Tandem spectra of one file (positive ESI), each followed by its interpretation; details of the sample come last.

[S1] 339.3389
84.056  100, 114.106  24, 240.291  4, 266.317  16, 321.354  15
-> The ion is C21H43N2O+. A better scan would help confirm this. RT = 6.8 min

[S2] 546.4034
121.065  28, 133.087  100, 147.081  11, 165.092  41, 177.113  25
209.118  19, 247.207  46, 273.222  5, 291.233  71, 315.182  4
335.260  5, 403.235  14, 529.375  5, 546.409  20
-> [M+NH4]+ of C29H52O8; a weak lead is CCCCCCCCCc1ccc(OCCOCCOCCOCCOCCOCCOCCO)cc1 or something close to it. Confidence 0.51. RT = 6.8 min.
Peaks: 121.065 C8H9O+; 147.081 C10H11O+; 165.092 C10H13O2+; 209.118 C12H17O3+; 247.207 C17H27O+; 273.222 C19H29O+; 291.233 C19H31O2+; 315.182 C16H27O6+; 403.235 C20H35O8+; 529.375 C29H53O8+ (loss of NH3); 546.409 precursor
Ranked candidates for C29H52O8 [M+NH4]+: CCCCCCCCCc1ccc(OCCOCCOCCOCCOCCOCCOCCO)cc1 0.21; CCCCCCC(C)(C)c1ccc(OCCOCCOCCOCCOCCOCCOCCO)cc1 0.17; something else 0.62

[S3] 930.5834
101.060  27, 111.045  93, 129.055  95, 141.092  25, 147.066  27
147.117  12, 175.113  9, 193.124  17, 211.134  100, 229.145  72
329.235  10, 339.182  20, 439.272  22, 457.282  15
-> C48H84NO16+; most likely C48H80O16 as [M+NH4]+. No structure assigned. Confidence 0.75. RT = 6.9 min.
Peaks: 101.060 C5H9O2+; 111.045 C6H7O2+; 129.055 C6H9O3+; 141.092 C8H13O2+; 147.066 C6H11O4+; 147.117 C11H15+; 175.113 C12H15O+; 193.124 C12H17O2+; 211.134 C12H19O3+; 229.145 C12H21O4+; 329.235 C18H33O5+; 339.182 C18H27O6+; 439.272 C24H39O7+; 457.282 C24H41O8+

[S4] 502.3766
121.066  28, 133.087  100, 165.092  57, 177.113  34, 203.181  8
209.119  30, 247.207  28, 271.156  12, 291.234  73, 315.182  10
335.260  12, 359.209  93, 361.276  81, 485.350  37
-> [M+NH4]+ of C27H48O7; a weak lead is CCCCCCCCCc1ccc(OCCOCCOCCOCCOCCOCCO)cc1 or something close to it. Confidence 0.51. RT = 6.9 min.
Peaks: 121.066 C8H9O+; 165.092 C10H13O2+; 203.181 C15H23+; 209.119 C12H17O3+; 247.207 C17H27O+; 271.156 C14H23O5+; 315.182 C16H27O6+; 359.209 C18H31O7+; 485.350 C27H49O7+ (loss of NH3)
Ranked candidates for C27H48O7 [M+NH4]+: CCCCCCCCCc1ccc(OCCOCCOCCOCCOCCOCCO)cc1 0.21; CCCCCCC(C)(C)c1ccc(OCCOCCOCCOCCOCCOCCO)cc1 0.09; something else 0.70

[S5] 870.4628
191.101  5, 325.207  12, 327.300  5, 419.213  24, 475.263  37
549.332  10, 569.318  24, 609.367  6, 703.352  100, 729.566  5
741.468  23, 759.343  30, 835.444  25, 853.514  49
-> Tentative composition C54H64NO9+. A better scan would help confirm this. Confidence 0.82. RT = 7.0 min.
Peaks: 419.213 C26H29NO4+•; 549.332 C30H47NO8+•; 569.318 C36H43NO5+•; 703.352 C44H49NO7+•; 759.343 C46H49NO9+•

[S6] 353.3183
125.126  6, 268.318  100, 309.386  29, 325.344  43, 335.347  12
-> Tentative composition C21H41N2O2+. A better scan would help confirm this. Much of the strong signal is not assigned to this ion. RT = 7.1 min

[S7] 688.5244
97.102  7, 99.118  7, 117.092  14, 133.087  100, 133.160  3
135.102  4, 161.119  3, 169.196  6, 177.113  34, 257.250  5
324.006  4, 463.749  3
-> [M+NH4]+ of C34H70O12; a weak lead is CCCCCCCCCCCCOCCOCCOCCOCCOCCOCCOCCOCCOCCOCCOCCO or something close to it. Likely class: Organooxygen compounds. Confidence 0.67. RT = 7.1 min.
Peaks: 97.102 C7H13+; 99.118 C7H15+; 117.092 C6H13O2+; 133.087 C6H13O3+; 135.102 C6H15O3+; 169.196 C12H25+; 177.113 C8H17O4+
Ranked candidates for C34H70O12 [M+NH4]+: CCCCCCCCCCCCOCCOCCOCCOCCOCCOCCOCCOCCOCCOCCOCCO 0.67; something else 0.33

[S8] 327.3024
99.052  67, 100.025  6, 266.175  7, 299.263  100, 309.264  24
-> Tentative composition C19H39N2O2+. Much of the strong signal is not assigned to this ion. RT = 7.2 min

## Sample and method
Source: Homo sapiens
Acquired on: LTQ Orbitrap Velos
Sample metadata: strain: HEK293T; material: cells; time: 48 h
Dataset: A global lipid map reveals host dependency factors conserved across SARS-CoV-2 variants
